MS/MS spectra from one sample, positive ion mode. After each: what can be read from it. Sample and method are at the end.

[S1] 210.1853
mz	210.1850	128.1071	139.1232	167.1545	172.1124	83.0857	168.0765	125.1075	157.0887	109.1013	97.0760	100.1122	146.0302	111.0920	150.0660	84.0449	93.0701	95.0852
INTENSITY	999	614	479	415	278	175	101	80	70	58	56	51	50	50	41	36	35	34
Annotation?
Ion formula C13H24NO+; adduct and structure open. A better scan would help confirm this. It comes off at 594 s.

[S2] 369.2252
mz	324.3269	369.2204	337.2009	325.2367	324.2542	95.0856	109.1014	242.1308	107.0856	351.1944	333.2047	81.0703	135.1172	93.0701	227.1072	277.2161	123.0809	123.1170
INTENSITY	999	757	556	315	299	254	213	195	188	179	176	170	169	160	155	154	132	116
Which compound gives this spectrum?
Losses from the precursor: 2 H2O to 333.2047, CO2 to 325.2367. Fragments with one fitting formula: 135.1172 C10H15+, 123.1170 C9H15+, 123.0809 C8H11O+, 109.1014 C8H13+, 107.0856 C8H11+, 95.0856 C7H11+, 93.0701 C7H9+, 81.0703 C6H9+. No formula scored well. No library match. It comes off at 594 s.

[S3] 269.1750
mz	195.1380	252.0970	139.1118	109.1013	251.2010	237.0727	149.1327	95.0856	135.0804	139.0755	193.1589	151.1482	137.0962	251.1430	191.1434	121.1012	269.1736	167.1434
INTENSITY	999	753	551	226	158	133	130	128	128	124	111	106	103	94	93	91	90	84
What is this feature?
Ion C15H25O4+, likely [M+H]+ of C15H24O4; structure open. It comes off at 594 s.
Annotated peaks: 95.0856 = C7H11+ | 109.1013 = C8H13+ | 121.1012 = C9H13+ | 135.0804 = C9H11O+ | 137.0962 = C9H13O+ | 139.0755 = C8H11O2+ | 139.1118 = C9H15O+ | 149.1327 = C11H17+ | 151.1482 = C11H19+ | 167.1434 = C11H19O+ | 191.1434 = C13H19O+ | 193.1589 = C13H21O+ | 195.1380 = C12H19O2+ | 269.1736 = C15H25O4+ (precursor)

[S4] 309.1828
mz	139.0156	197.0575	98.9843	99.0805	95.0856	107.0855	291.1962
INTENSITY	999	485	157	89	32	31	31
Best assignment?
Best ion formula, uncertain: C14H30O5P+. It comes off at 594 s.
Annotated peaks: 98.9843 = H4O4P+ | 99.0805 = C6H11O+ | 139.0156 = C3H8O4P+ | 197.0575 = C6H14O5P+

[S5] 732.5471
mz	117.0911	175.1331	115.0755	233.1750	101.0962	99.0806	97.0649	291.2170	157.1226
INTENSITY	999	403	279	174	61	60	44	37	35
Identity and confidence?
Likely PPG (12), CC(O)COC(C)COC(C)COC(C)COC(C)COC(C)COC(C)COC(C)COC(C)COC(C)COC(C)COC(C)CO (C36H74O13, [M+NH4]+). Likely class: Organooxygen compounds. It comes off at 596 s.
Ranked candidates for C36H74O13 [M+NH4]+: PPG (12), CC(O)COC(C)COC(C)COC(C)COC(C)COC(C)COC(C)COC(C)COC(C)COC(C)COC(C)COC(C)CO, p=0.89 | something else, p=0.11
Annotated peaks: 97.0649 = C6H9O+ | 99.0806 = C6H11O+ | 101.0962 = C6H13O+ | 115.0755 = C6H11O2+ | 117.0911 = C6H13O2+ | 175.1331 = C9H19O3+ | 233.1750 = C12H25O4+

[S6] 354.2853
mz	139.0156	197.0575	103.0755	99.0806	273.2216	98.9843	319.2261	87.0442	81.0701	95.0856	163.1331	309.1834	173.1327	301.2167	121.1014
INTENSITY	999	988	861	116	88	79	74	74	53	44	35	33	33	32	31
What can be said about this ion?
Best ion formula, uncertain: C17H40NO6+. A better scan would help confirm this. Some main peaks are unassigned, so the spectrum may be mixed. It comes off at 597 s.

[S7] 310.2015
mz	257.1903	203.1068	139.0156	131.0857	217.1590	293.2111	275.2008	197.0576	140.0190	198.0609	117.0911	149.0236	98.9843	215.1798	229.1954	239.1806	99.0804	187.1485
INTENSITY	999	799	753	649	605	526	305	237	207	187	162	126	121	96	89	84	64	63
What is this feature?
Ion C17H28NO4+, likely [M+NH4]+ of C17H24O4; structure open. Some main peaks are unassigned, so the spectrum may be mixed. It comes off at 597 s.

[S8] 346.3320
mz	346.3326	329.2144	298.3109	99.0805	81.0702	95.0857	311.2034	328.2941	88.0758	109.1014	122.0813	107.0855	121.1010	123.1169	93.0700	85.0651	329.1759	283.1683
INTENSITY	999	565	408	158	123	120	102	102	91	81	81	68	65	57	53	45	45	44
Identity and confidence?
Best ion formula, uncertain: C20H44NO3+. It comes off at 598 s.
Annotated peaks: 81.0702 = C6H9+ | 85.0651 = C5H9O+ | 88.0758 = C4H10NO+ | 93.0700 = C7H9+ | 95.0857 = C7H11+ | 99.0805 = C6H11O+ | 107.0855 = C8H11+ | 109.1014 = C8H13+ | 121.1010 = C9H13+ | 122.0813 = C4H12NO3+ | 123.1169 = C9H15+ | 298.3109 = C19H40NO+ | 346.3326 = C20H44NO3+ (precursor)

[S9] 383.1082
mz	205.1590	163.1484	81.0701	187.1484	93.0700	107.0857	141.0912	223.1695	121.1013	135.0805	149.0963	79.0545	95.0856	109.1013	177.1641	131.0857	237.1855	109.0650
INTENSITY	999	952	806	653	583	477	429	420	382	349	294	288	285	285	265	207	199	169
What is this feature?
Tentative formulas, best first: C18H24O5PS+ (score 0.76, explains 93%). The first would be C18H23O5PS as [M+H]+. If C18H24O5PS+: fragment formulas: 205.1590 C14H21O+, 187.1484 C14H19+, 177.1641 C13H21+, 163.1484 C12H19+, 149.0963 C10H13O+, 141.0912 C8H13O2+, 135.0805 C9H11O+, 131.0857 C10H11+, 121.1013 C9H13+, 109.1013 C8H13+, 109.0650 C7H9O+, 107.0857 C8H11+, 95.0856 C7H11+, 93.0700 C7H9+, 81.0701 C6H9+, 79.0545 C6H7+. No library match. It comes off at 598 s.

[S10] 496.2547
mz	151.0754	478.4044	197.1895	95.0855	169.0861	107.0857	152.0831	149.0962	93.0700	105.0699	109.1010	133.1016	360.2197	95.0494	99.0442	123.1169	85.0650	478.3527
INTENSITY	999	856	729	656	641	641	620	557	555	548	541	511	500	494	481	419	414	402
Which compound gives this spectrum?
Best ion formula, uncertain: C25H38NO9+. It comes off at 599 s.
Annotated peaks: 85.0650 = C5H9O+ | 93.0700 = C7H9+ | 95.0494 = C6H7O+ | 95.0855 = C7H11+ | 99.0442 = C5H7O2+ | 105.0699 = C8H9+ | 107.0857 = C8H11+ | 109.1010 = C8H13+ | 123.1169 = C9H15+ | 133.1016 = C10H13+ | 149.0962 = C10H13O+ | 151.0754 = C9H11O2+ | 152.0831 = C9H12O2+• | 169.0861 = C9H13O3+ | 197.1895 = C13H25O+

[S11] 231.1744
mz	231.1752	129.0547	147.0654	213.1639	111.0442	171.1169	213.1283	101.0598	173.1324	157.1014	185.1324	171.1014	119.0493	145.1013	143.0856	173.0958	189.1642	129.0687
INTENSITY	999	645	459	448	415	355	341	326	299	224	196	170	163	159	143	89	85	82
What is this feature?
Best ion formula, uncertain: C16H23O+. It comes off at 600 s.

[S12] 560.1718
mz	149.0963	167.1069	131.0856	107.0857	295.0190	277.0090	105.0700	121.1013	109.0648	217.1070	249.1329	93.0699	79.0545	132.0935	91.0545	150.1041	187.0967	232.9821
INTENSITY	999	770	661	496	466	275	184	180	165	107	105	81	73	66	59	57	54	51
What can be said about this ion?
Fragments with one fitting formula: 167.1069 C10H15O2+, 149.0963 C10H13O+, 131.0856 C10H11+, 121.1013 C9H13+, 109.0648 C7H9O+, 107.0857 C8H11+, 105.0700 C8H9+, 93.0699 C7H9+, 91.0545 C7H7+, 79.0545 C6H7+. Tentative formulas, best first: C18H36NNaO15P+ (score 0.17, explains 100%); C22H30N3O14+ (score 0.10, explains 97%). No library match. It comes off at 600 s.

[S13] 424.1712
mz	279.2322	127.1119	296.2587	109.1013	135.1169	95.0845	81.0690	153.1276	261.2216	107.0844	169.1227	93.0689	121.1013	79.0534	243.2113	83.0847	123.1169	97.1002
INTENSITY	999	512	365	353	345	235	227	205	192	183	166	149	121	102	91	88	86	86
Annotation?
Fragments with one fitting formula: 169.1227 C10H17O2+, 153.1276 C10H17O+, 135.1169 C10H15+, 127.1119 C8H15O+, 123.1169 C9H15+, 121.1013 C9H13+, 109.1013 C8H13+. No formula scored well. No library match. It comes off at 603 s.

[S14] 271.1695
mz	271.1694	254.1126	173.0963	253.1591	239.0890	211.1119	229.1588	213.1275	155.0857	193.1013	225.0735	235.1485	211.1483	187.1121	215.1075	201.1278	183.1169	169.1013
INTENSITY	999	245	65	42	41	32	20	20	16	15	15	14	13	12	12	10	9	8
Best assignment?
Ion formula C18H23O2+; adduct and structure open. It comes off at 604 s.

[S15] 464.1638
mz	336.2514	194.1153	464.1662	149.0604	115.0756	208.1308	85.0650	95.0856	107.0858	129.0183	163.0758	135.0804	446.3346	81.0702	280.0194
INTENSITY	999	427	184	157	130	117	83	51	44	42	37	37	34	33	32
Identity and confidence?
Fragments with one fitting formula: 115.0756 C6H11O2+, 95.0856 C7H11+, 85.0650 C5H9O+. No formula scored well. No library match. It comes off at 604 s.

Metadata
Source given for the study: environmental samples
Instrument: Q Exactive
Study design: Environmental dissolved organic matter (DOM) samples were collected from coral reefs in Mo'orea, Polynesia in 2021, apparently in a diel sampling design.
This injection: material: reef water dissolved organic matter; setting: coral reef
Study: Moorea2021 Diel PearlJam Recharge
